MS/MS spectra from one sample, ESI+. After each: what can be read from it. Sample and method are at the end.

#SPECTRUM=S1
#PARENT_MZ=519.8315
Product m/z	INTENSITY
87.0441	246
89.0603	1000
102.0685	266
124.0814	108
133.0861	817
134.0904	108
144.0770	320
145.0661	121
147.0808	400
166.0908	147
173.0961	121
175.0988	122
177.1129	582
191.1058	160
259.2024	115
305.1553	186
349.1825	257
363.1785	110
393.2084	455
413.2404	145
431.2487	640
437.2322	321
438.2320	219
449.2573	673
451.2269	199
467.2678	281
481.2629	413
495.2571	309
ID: Fragments with one fitting formula: 89.0603 C4H9O2+, 87.0441 C4H7O2+. Commonly read as 89.0603 (polyethylene glycol unit), though other structures fit. Retention 272 s.

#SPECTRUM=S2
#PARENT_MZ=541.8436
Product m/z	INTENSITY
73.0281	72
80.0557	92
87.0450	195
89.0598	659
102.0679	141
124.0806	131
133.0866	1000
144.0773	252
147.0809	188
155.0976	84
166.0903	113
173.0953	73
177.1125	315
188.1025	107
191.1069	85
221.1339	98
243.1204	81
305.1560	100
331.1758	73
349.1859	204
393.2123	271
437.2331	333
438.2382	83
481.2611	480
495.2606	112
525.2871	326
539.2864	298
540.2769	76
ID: Fragments with one fitting formula: 89.0598 C4H9O2+, 87.0450 C4H7O2+, 73.0281 C3H5O2+. Commonly read as 89.0598 (polyethylene glycol unit), though other structures fit. Retention 270 s.

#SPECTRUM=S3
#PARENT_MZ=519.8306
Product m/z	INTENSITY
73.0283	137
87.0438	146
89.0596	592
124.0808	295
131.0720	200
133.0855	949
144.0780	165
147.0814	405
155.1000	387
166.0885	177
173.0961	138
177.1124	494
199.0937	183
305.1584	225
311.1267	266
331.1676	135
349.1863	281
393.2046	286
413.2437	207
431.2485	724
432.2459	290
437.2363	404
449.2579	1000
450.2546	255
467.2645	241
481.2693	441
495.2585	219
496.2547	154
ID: Fragments with one fitting formula: 89.0596 C4H9O2+, 87.0438 C4H7O2+, 73.0283 C3H5O2+. Commonly read as 89.0596 (polyethylene glycol unit), though other structures fit. Retention 263 s.

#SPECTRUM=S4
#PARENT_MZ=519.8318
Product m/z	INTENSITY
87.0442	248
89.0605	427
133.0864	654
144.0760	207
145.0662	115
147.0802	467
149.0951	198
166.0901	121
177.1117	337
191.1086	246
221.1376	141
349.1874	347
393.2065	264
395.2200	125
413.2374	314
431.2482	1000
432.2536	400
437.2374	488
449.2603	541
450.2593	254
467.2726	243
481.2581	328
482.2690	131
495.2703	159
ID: Fragments with one fitting formula: 144.0760 C5H10N3O2+, 89.0605 C4H9O2+, 87.0442 C4H7O2+. Commonly read as 89.0605 (polyethylene glycol unit), though other structures fit. Retention 262 s.

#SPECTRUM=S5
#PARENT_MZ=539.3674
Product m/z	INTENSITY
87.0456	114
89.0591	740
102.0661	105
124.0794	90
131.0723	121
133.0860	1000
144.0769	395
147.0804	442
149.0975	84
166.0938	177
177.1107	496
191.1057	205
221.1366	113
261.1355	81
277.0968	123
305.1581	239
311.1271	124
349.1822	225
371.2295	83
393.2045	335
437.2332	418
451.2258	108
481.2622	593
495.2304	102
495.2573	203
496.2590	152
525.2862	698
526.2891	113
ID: Fragments with one fitting formula: 149.0975 C10H13O+, 89.0591 C4H9O2+, 87.0456 C4H7O2+. Commonly read as 89.0591 (polyethylene glycol unit), though other structures fit. Retention 267 s.

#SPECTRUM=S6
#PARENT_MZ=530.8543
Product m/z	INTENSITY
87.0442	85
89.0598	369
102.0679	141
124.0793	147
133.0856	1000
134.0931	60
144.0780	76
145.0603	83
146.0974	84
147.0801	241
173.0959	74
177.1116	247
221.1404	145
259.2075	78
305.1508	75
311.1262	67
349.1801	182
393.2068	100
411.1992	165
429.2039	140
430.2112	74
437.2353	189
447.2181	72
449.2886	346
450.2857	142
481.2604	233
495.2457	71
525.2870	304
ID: Fragments with one fitting formula: 146.0974 C10H12N+, 145.0603 C5H9N2O3+, 89.0598 C4H9O2+, 87.0442 C4H7O2+. Commonly read as 89.0598 (polyethylene glycol unit), though other structures fit. Retention 268 s.

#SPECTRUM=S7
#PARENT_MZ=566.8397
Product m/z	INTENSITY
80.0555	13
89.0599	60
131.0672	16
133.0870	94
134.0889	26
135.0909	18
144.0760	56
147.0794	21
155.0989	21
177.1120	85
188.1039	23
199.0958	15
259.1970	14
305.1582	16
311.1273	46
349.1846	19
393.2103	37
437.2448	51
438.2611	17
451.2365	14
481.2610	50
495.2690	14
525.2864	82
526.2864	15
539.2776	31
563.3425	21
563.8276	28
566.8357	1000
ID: Fragments with one fitting formula: 144.0760 C5H10N3O2+, 89.0599 C4H9O2+. Commonly read as 89.0599 (polyethylene glycol unit), though other structures fit. Retention 266 s.

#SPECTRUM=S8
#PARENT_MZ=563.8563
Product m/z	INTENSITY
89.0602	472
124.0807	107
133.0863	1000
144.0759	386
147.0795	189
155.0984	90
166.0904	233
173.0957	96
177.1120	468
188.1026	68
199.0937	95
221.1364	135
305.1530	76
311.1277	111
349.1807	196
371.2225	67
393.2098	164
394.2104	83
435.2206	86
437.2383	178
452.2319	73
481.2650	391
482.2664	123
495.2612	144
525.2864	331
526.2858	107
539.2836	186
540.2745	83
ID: Fragments with one fitting formula: 144.0759 C5H10N3O2+, 89.0602 C4H9O2+. Commonly read as 89.0602 (polyethylene glycol unit), though other structures fit. Retention 270 s.

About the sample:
Source: Homo sapiens
Instrument: maXis
Preparation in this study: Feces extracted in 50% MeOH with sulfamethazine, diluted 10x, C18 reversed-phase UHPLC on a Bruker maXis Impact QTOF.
Extract: 50% methanol
Clinical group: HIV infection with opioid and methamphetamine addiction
Method: C18 RP-UHPLC, Bruker maXis Impact
Treatment: with buffer
Material: feces
Data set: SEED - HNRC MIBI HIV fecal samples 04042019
Keywords: CMI, SEED, HIV, fecal, Human
